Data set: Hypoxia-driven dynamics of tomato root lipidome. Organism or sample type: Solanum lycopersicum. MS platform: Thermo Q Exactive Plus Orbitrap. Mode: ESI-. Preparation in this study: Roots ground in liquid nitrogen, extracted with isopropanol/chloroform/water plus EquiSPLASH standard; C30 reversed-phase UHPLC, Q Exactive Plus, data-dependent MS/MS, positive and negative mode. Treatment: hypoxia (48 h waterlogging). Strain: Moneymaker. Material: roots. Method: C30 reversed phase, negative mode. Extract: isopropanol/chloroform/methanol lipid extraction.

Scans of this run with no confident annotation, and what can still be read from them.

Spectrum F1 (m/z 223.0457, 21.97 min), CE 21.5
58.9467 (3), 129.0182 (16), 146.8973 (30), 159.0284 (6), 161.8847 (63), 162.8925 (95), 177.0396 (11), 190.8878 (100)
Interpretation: Likely inorganic or metal-containing ion. Estimated probability 0.80. The spectrum may be mixed.

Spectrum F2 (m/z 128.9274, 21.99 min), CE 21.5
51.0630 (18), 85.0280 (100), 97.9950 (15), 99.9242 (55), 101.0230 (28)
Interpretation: Likely inorganic or metal-containing ion. A better scan would help confirm this. Estimated probability 0.78. The spectrum may be mixed.

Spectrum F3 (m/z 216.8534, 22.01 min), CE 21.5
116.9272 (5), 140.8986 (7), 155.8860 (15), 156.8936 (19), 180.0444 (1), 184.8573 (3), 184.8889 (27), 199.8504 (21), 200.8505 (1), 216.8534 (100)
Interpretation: Likely inorganic or metal-containing ion. Estimated probability 0.80.

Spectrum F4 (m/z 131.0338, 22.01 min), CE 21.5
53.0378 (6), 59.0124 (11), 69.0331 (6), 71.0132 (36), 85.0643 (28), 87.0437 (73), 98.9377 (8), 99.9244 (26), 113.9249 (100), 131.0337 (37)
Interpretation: Losses from the precursor: CO2 to 87.0437, C2H4O2 to 71.0132. The spectrum may be mixed.

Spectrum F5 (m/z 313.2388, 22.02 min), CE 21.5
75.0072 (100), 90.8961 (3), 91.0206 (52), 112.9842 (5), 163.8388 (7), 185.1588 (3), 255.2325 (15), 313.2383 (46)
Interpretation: Likely formula C18H34O4 ([M-H]-, ion C18H33O4-). Much of the strong signal is not assigned to this ion.

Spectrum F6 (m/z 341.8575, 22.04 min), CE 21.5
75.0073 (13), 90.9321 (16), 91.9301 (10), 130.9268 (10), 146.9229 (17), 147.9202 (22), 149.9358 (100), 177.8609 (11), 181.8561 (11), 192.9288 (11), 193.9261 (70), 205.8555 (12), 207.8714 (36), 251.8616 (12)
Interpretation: Likely inorganic or metal-containing ion. Estimated probability 0.80.

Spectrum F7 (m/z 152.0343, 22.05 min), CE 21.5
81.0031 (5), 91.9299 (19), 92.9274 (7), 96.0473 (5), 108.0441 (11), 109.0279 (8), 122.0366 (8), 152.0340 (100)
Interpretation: Likely inorganic or metal-containing ion. A better scan would help confirm this. Estimated probability 0.78.

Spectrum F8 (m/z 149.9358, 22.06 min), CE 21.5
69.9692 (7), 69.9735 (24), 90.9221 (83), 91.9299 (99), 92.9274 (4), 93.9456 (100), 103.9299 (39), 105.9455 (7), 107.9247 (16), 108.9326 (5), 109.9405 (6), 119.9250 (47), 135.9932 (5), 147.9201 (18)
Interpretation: Likely inorganic or metal-containing ion. Estimated probability 0.80.

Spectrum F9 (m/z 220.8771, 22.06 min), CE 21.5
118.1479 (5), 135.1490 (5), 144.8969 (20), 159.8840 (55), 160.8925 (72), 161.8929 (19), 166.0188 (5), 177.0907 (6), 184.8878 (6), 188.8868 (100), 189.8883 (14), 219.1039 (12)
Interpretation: Likely inorganic or metal-containing ion. Estimated probability 0.80.

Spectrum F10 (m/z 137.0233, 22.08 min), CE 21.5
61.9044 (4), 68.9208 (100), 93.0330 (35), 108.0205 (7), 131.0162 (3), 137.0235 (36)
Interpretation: Likely inorganic or metal-containing ion. A better scan would help confirm this. Estimated probability 0.78. The spectrum may be mixed.

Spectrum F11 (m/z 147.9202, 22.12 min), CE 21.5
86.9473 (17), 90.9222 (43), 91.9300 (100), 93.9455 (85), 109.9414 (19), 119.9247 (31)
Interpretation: Likely inorganic or metal-containing ion. Estimated probability 0.80.

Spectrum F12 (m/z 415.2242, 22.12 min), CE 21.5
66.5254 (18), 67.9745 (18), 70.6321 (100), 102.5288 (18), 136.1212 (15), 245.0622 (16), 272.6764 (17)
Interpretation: Best ion formula, uncertain: C23H31N2O5-. Much of the strong signal is not assigned to this ion.

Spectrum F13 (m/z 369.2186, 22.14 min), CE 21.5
175.8970 (8), 233.1663 (45, C14H21N2O- loss of C8H8O2), 252.3072 (8), 295.1819 (100, C19H23N2O- loss of C3H6O2), 324.9585 (8)
Interpretation: Best ion formula, uncertain: C22H29N2O3-. Estimated probability 0.82.

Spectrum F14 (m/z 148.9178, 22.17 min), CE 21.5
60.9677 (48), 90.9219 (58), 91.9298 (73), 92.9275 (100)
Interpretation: Likely inorganic or metal-containing ion. Estimated probability 0.65.

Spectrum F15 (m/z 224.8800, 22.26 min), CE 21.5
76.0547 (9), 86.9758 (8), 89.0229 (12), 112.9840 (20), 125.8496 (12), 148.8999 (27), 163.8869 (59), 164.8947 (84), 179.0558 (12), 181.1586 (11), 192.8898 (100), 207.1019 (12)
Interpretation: Likely inorganic or metal-containing ion. Estimated probability 0.80. The spectrum may be mixed.
